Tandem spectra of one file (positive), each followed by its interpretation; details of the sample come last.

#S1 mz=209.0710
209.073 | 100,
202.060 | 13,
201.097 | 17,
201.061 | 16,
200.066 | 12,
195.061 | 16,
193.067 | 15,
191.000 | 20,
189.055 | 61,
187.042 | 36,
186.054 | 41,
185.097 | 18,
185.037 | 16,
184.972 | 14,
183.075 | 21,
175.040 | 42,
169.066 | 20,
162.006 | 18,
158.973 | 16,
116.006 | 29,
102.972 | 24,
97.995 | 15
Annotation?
No formula scored well. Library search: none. Observed at 237 s.

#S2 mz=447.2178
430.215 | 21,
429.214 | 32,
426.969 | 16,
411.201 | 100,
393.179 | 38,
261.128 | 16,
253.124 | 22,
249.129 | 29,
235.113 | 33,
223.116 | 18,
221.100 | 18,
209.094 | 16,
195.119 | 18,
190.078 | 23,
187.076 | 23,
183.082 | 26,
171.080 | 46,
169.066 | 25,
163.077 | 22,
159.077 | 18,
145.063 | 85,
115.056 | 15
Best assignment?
Best ion formula, uncertain: C28H31O5+. This scan alone may not settle the call. Much of the strong signal is not assigned to this ion. Observed at 183 s.

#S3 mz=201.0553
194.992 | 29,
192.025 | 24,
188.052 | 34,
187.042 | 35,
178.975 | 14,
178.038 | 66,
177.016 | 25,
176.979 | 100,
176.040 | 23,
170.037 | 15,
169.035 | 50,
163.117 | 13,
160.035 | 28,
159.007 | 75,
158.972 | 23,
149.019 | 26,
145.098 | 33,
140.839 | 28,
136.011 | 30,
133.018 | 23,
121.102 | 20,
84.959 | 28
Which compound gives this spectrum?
Precursor loses C3H6 to 159.007. No formula scored well. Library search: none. Observed at 229 s.

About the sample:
Organism or sample type: Citrus sinensis
Acquired on: maXis 4G
Preparation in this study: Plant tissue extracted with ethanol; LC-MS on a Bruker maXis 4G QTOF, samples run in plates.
Genotype: rootstock: Sour Orange
Hlb disease rating: 2
Health: Survivor
Material: Roots
Strain: Parson Brown
Dataset: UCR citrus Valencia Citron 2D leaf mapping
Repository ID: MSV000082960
